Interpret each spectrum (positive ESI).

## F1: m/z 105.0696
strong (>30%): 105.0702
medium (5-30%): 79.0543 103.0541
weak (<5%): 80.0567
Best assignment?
Ion formula probably C8H9+. tR 0.7 min.
Peak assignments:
- m/z 79.0543 C6H7+ loss of C2H2
- m/z 105.0702 precursor
Candidates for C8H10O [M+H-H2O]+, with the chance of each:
- 24% 1-Phenylethanol, CC(O)c1ccccc1
- 11% 1-ethenylcyclohexa-2,4-dien-1-ol, C=CC1(O)C=CC=CC1
- 4% 4-Methylbenzyl alcohol, Cc1ccc(CO)cc1
- 4% 3-methylbenzyl alcohol, Cc1cccc(CO)c1
- 3% 2-Methylbenzyl alcohol, Cc1ccccc1CO
- 54% other

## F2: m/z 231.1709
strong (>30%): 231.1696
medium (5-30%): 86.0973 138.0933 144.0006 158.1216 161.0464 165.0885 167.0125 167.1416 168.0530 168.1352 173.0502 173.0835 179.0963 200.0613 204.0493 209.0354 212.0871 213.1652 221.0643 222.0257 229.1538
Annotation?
Composition C11H23N2O3+; not identified further. A better scan would help confirm this. tR 0.7 min.

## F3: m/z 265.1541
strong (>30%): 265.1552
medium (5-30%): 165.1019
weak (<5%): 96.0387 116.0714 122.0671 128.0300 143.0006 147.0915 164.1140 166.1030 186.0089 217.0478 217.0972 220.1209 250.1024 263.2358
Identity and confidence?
Ion formula probably C14H21N2O3+. tR 0.8 min.
Peak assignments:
- m/z 147.0915 C9H11N2+ loss of C5H10O3
- m/z 165.1019 C9H13N2O+ loss of C5H8O2
- m/z 217.0972 C12H13N2O2+ loss of C2H8O
- m/z 220.1209 C12H16N2O2+•
- m/z 265.1552 precursor

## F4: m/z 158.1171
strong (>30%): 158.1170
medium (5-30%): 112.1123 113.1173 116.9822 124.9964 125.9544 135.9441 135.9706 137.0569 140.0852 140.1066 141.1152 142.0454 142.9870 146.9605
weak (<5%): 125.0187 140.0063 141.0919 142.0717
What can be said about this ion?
Composition C8H16NO2+; not identified further. tR 1.0 min.

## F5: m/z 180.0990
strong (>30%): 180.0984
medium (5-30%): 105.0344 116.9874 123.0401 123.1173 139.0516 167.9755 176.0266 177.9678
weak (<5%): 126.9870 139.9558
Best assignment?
Ion formula probably C8H15NNaO2+. A better scan would help confirm this. tR 1.0 min.

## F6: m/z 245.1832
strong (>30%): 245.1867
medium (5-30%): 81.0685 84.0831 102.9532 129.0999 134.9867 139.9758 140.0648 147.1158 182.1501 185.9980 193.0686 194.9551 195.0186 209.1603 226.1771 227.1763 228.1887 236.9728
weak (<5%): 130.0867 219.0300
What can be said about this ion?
Unassigned. tR 1.5 min.

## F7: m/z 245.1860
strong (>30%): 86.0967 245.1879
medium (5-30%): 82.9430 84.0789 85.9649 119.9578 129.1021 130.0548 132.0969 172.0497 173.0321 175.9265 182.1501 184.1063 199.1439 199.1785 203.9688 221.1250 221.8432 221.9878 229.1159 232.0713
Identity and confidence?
Ranked ion formulas (unconfirmed): C12H25N2O3+ (28% of fragment height). Low-mass fragments fit 129.1021 C6H13N2O+, 86.0967 C5H12N+. Often a marker: 86.0967 (leucine or isoleucine immonium); isomers are possible. tR 1.7 min.

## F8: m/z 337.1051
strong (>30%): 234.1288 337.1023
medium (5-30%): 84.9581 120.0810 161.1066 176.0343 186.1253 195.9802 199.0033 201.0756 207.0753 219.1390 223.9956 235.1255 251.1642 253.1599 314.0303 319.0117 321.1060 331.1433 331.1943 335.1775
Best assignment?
Low-mass fragments fit 161.1066 C10H13N2+, 120.0810 C8H10N+. Often a marker: 120.0810 (phenylalanine immonium); isomers are possible. tR 2.0 min.

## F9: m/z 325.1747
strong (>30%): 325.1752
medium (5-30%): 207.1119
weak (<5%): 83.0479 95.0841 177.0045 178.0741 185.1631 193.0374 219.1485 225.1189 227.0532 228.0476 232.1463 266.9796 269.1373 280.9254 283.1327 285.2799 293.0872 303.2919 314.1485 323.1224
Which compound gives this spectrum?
Ion formula probably C16H25N2O5+. A better scan would help confirm this. tR 2.0 min.

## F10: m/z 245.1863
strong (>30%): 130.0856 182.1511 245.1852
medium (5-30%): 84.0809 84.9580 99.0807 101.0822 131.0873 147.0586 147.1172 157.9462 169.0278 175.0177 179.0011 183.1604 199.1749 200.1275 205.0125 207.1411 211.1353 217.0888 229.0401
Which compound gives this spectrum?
Ion formula probably C12H25N2O3+. tR 2.0 min.

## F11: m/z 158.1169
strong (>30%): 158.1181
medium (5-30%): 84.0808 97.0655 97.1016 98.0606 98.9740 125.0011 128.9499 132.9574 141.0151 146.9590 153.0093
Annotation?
Ion formula probably C8H16NO2+. tR 2.1 min.

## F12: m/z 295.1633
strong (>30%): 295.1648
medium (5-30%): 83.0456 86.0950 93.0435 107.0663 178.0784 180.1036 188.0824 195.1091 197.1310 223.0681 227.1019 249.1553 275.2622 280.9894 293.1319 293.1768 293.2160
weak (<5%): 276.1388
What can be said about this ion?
Composition C15H23N2O4+; not identified further. A better scan would help confirm this. tR 2.1 min.

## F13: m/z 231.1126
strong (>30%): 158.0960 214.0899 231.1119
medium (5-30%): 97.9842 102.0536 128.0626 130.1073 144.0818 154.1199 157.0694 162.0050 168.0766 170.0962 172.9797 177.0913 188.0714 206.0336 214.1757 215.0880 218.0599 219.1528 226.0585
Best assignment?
C13H15N2O2+; most likely C13H14N2O2 as [M+H]+. No structure assigned. tR 2.2 min.
Peak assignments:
- m/z 102.0536 C4H8NO2+ loss of C9H7N
- m/z 158.0960 C11H12N+ loss of C2H3NO2
- m/z 170.0962 C12H12N+ loss of CH3NO2
- m/z 177.0913 C11H13O2+ loss of C2H2N2
- m/z 231.1119 precursor
Candidates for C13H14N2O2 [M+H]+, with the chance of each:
- 38% Tetrahydroharman-3-carboxylic acid, CC1NC(C(=O)O)Cc2c1[nH]c1ccccc21
- 4% CC1Cc2c([nH]c3ccccc23)C(C(=O)O)N1
- 58% other

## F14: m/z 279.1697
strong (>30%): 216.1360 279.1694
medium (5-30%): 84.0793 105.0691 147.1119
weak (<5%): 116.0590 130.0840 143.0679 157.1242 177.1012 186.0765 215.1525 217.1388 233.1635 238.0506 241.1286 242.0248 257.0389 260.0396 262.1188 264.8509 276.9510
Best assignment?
Ion formula probably C15H23N2O3+. A better scan would help confirm this. tR 2.3 min.

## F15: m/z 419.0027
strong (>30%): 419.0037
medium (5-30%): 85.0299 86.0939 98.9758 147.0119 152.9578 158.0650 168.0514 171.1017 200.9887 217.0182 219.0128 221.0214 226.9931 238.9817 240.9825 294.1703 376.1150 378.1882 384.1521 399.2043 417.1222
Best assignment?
Ion formula probably C12H19Cl3NaO8+. tR 2.3 min.

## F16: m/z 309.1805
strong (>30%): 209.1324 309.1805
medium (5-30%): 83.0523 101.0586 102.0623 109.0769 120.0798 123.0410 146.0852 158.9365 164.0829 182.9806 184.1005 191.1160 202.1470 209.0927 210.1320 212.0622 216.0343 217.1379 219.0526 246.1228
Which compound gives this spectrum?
Ion formula probably C16H25N2O4+. tR 2.3 min.

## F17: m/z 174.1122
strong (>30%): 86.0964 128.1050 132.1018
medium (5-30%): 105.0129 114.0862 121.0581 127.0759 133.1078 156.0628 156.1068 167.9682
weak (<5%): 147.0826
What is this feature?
C8H16NO3+; most likely C8H15NO3 as [M+H]+. No structure assigned. Class: Carboxylic acids and derivatives. A better scan would help confirm this. tR 2.3 min.
Peak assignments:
- m/z 86.0964 C5H12N+ loss of C3H4O3
- m/z 127.0759 C7H11O2+ loss of CH5NO
- m/z 132.1018 C6H14NO2+ loss of C2H2O
Candidates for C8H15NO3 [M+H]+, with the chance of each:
- 19% N-acetyl-l-leucine, CC(=O)NC(CC(C)C)C(=O)O
- 4% N-Acetyl-allo-isoleucine, CCC(C)C(NC(C)=O)C(=O)O
- 77% other

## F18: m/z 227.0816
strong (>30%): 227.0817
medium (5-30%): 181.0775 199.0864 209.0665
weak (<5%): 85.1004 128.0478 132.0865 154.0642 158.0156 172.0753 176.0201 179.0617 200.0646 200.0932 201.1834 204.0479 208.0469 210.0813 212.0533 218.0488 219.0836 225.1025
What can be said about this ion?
C13H11N2O2+; most likely C13H10N2O2 as [M+H]+. No structure assigned. tR 2.4 min.

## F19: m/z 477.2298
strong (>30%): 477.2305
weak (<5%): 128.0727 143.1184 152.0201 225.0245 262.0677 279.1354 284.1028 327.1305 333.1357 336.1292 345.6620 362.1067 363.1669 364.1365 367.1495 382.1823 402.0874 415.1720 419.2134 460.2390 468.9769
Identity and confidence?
Ion formula probably C20H38NaO11+. This ion alone may not settle the call. tR 2.4 min.

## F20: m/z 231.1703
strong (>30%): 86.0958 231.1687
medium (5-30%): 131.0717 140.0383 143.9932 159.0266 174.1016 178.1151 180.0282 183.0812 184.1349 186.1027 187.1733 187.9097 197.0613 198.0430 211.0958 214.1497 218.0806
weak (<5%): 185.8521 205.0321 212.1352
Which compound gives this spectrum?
Tentatively H-Ile-Val-OH, CCC(C)C(N)C(=O)NC(C(=O)O)C(C)C or a related isomer (C11H22N2O3, [M+H]+). Class: Carboxylic acids and derivatives. A better scan would help confirm this. tR 2.4 min.
Peak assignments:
- m/z 86.0958 C5H12N+ loss of C6H11NO3
- m/z 231.1687 precursor
Candidates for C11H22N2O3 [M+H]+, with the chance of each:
- 47% H-Ile-Val-OH, CCC(C)C(N)C(=O)NC(C(=O)O)C(C)C
- 6% Leucylvaline, CC(C)CC(N)C(=O)NC(C(=O)O)C(C)C
- 47% other

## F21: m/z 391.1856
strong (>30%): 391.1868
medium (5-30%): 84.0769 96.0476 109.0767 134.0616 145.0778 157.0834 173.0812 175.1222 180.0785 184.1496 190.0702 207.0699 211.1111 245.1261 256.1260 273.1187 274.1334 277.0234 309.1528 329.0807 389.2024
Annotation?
Mass differences fit C6H10O4 to 245.1261. Low-mass fragments fit 109.0767 C6H9N2+. tR 2.5 min.

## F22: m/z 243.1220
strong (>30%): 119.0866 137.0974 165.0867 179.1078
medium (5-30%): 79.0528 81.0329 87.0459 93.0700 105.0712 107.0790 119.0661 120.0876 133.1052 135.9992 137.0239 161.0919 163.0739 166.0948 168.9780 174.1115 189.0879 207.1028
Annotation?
Ion formula probably C12H19O5+. A better scan would help confirm this. tR 2.5 min.

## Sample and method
Species: Homo sapiens
MS platform: maXis
Material: feces
Extract: methanol-water (1:1)
Clinical group: healthy
Method: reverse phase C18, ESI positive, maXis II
Dataset: twin study
Keywords: fecal, NAFLD, twins
